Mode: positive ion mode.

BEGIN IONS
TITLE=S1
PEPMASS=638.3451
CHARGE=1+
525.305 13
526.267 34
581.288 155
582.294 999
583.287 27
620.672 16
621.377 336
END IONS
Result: Ion formula probably C33H54NO7P2+. This ion alone may not settle the call. RT = 2496 s

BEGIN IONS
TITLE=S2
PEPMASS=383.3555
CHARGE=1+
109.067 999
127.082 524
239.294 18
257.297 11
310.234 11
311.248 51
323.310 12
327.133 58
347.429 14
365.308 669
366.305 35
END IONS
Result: Ion formula probably C24H47O3+. This scan alone may not settle the call. Some main peaks are unassigned, so the spectrum may be mixed. RT = 2509 s

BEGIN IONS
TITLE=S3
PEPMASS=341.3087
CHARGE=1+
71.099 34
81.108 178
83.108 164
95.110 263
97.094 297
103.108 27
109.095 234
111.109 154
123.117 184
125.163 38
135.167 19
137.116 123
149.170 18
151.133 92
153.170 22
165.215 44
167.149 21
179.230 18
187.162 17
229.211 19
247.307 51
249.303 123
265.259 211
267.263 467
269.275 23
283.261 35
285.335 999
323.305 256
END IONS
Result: Ion formula probably C21H41O3+. This scan alone may not settle the call. Some main peaks are unassigned, so the spectrum may be mixed. RT = 2539 s

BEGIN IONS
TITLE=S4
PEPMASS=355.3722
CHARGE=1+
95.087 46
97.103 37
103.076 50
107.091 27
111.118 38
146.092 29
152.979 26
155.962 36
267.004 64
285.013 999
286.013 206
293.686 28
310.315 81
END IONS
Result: Likely siloxane background ion. Confidence 0.95. RT = 2544 s

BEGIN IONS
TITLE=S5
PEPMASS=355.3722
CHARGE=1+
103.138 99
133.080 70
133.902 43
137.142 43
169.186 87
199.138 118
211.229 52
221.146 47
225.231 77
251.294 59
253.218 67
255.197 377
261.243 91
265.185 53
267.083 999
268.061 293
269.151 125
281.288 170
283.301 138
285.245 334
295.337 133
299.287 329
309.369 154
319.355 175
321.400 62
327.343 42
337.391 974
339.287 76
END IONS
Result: Likely siloxane background ion. This scan alone may not settle the call. Confidence 0.93. RT = 2546 s

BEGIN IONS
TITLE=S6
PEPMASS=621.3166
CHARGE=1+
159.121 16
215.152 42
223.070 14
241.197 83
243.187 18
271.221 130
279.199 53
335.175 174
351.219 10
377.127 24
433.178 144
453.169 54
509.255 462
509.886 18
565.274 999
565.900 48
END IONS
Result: Ion formula C33H51O7P2+; adduct and structure open. This scan alone may not settle the call. RT = 2557 s

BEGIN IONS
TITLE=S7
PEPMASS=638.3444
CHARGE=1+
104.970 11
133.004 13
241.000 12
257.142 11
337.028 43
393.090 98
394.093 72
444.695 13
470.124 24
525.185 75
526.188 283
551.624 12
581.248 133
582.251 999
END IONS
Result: Ion formula probably C33H54NO7P2+. This ion alone may not settle the call. Some main peaks are unassigned, so the spectrum may be mixed. RT = 2558 s

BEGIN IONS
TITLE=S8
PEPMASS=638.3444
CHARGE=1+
525.358 11
526.270 27
581.310 167
582.318 999 C30H50NO6P2+ (loss of C3H4O)
583.514 28
621.354 565
622.314 18
END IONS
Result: Ion formula probably C33H54NO7P2+. This ion alone may not settle the call. Confidence 0.80. RT = 2558 s

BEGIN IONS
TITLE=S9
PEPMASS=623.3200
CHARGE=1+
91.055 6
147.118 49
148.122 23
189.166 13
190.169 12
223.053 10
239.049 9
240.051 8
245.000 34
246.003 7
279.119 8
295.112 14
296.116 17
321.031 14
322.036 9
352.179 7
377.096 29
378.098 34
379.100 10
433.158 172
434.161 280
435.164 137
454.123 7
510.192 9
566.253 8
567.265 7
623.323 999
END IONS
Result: Ion formula probably C33H51O7P2+. What was isolated is the M+2 isotope of that ion. RT = 2561 s

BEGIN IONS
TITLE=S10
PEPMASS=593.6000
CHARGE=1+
133.087 94
146.891 38
255.290 37
309.328 81 C20H41N2+
310.313 348 C20H40NO+
311.298 999 C20H39O2+
327.341 192 C20H43N2O+
365.972 46
384.419 38
416.045 36
515.721 40
END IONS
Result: [M+H]+ of C38H76N2O2; a weak lead is CCCCCCCCCCCCCCCCCC(=O)NCCNC(=O)CCCCCCCCCCCCCCCCC or something close to it. Confidence 0.65. RT = 2567 s.
Structure candidates for C38H76N2O2 [M+H]+, most likely first: 65% CCCCCCCCCCCCCCCCCC(=O)NCCNC(=O)CCCCCCCCCCCCCCCCC | 35% other

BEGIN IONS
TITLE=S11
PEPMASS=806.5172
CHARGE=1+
152.008 61 C3H3N3NaO3+
184.075 46
219.176 50
241.159 45
370.178 213
588.347 157
806.516 999 C48H69N3NaO6+ precursor
END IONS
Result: [M+Na]+ of C48H69N3O6; a weak lead is CC(C)Cc1cc(Cn2c(=O)n(Cc3cc(CC(C)C)c(O)c(C(C)(C)C)c3)c(=O)n(Cc3cc(CC(C)C)c(O)c(C(C)(C)C)c3)c2=O)cc(C(C)(C)C)c1O or something close to it. Confidence 0.51. RT = 2571 s.
Structure candidates for C48H69N3O6 [M+Na]+, most likely first: 30% Irganox 3114, CC(C)(C)c1cc(Cn2c(=O)n(Cc3cc(C(C)(C)C)c(O)c(C(C)(C)C)c3)c(=O)n(Cc3cc(C(C)(C)C)c(O)c(C(C)(C)C)c3)c2=O)cc(C(C)(C)C)c1O | 3% CC(C)Cc1cc(Cn2c(=O)n(Cc3cc(CC(C)C)c(O)c(C(C)(C)C)c3)c(=O)n(Cc3cc(CC(C)C)c(O)c(C(C)(C)C)c3)c2=O)cc(C(C)(C)C)c1O | 67% other

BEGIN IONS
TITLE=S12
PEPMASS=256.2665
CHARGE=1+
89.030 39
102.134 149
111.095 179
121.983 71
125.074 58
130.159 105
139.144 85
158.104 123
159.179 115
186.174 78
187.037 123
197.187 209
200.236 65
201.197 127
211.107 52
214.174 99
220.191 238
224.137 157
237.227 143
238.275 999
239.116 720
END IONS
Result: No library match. No formula scored well. RT = 2600 s

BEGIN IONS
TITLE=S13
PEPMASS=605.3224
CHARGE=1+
159.126 47
197.177 13
205.051 19
213.132 33
215.097 100 C7H21O3P2+
223.033 85
241.156 108
243.128 74
271.195 391
279.101 389
297.077 138
319.095 14
323.271 16
335.175 999
336.051 20
343.127 34
353.203 44
355.203 13
399.196 38
437.110 38
476.397 70
493.214 237
531.348 13
547.615 22
549.290 657 C30H47O5P2+ (loss of C3H4O)
587.645 18
END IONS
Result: [M+H]+ of C33H50O6P2, probably Bis (2,4-di-tert-butylphenyl) pentaerythritol diphosphite, CC(C)(C)c1ccc(OP2OCC3(CO2)COP(Oc2ccc(C(C)(C)C)cc2C(C)(C)C)OC3)c(C(C)(C)C)c1. This scan alone may not settle the call. Confidence 0.73. RT = 2605 s.
Structure candidates for C33H50O6P2 [M+H]+, most likely first: 73% Bis (2,4-di-tert-butylphenyl) pentaerythritol diphosphite, CC(C)(C)c1ccc(OP2OCC3(CO2)COP(Oc2ccc(C(C)(C)C)cc2C(C)(C)C)OC3)c(C(C)(C)C)c1 | 27% other

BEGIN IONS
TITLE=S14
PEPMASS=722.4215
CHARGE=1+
135.082 6
184.076 14
191.145 31 C13H19O+
213.127 227
532.284 542
722.422 999 C42H57N3NaO6+ precursor
END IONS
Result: Likely formula C42H57N3O6 ([M+Na]+, ion C42H57N3NaO6+). Confidence 0.89. RT = 2608 s.
Structure candidates for C42H57N3O6 [M+Na]+, most likely first: 30% Antioxidant TH-1790, Cc1cc(C(C)(C)C)c(O)c(C)c1Cn1c(=O)n(Cc2c(C)cc(C(C)(C)C)c(O)c2C)c(=O)n(Cc2c(C)cc(C(C)(C)C)c(O)c2C)c1=O | 4% CCc1cc(Cn2c(=O)n(Cc3cc(CC)c(O)c(C(C)(C)C)c3)c(=O)n(Cc3cc(CC)c(O)c(C(C)(C)C)c3)c2=O)cc(C(C)(C)C)c1O | 4% CC(C)c1cc(Cn2c(=O)n(Cc3cc(C(C)C)c(O)c(C(C)C)c3)c(=O)n(Cc3cc(C(C)C)c(O)c(C(C)C)c3)c2=O)cc(C(C)C)c1O | 62% other

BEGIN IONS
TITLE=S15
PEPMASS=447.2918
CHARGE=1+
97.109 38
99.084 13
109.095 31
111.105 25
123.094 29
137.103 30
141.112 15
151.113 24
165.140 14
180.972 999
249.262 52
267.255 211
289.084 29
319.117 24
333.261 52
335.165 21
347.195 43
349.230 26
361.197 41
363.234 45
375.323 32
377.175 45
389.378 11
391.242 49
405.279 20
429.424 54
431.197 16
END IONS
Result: Ion formula probably C23H44O6P+. This scan alone may not settle the call. Some main peaks are unassigned, so the spectrum may be mixed. RT = 2613 s

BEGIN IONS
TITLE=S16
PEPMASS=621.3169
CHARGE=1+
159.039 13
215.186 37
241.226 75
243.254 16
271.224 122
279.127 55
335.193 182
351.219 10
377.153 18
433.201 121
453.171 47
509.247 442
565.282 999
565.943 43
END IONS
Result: Ion formula C33H51O7P2+; adduct and structure open. This scan alone may not settle the call. RT = 2617 s

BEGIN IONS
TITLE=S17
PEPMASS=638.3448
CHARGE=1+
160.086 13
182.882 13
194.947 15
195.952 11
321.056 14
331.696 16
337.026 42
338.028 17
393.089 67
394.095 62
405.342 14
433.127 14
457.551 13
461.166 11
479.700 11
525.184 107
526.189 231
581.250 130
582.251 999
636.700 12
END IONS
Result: Ion formula probably C33H54NO7P2+. This ion alone may not settle the call. Some main peaks are unassigned, so the spectrum may be mixed. RT = 2618 s

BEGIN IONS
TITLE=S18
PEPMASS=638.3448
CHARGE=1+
525.292 17
526.232 40
581.290 146 C30H47O7P2+ (loss of C3H7N)
582.282 999 C29H46NO7P2+ (loss of C4H8)
583.262 22
621.333 769
END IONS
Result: Ion formula probably C33H54NO7P2+. This ion alone may not settle the call. Confidence 0.71. RT = 2618 s

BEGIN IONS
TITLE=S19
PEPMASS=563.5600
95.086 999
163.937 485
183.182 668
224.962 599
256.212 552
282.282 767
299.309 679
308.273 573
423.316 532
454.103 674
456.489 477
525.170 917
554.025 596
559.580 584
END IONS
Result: Ion formula probably C36H71N2O2+. This ion alone may not settle the call. RT = 2620 s

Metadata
Sample origin: Mus musculus
Instrument: LTQ Orbitrap Velos
Study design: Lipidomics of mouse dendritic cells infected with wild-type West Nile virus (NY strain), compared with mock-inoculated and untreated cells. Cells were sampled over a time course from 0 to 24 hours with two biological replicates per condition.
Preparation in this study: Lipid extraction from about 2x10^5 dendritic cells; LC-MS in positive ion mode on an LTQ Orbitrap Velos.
Material: dendritic cells
Method: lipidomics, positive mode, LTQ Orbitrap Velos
Treatment: untreated
Time: 0 h
Data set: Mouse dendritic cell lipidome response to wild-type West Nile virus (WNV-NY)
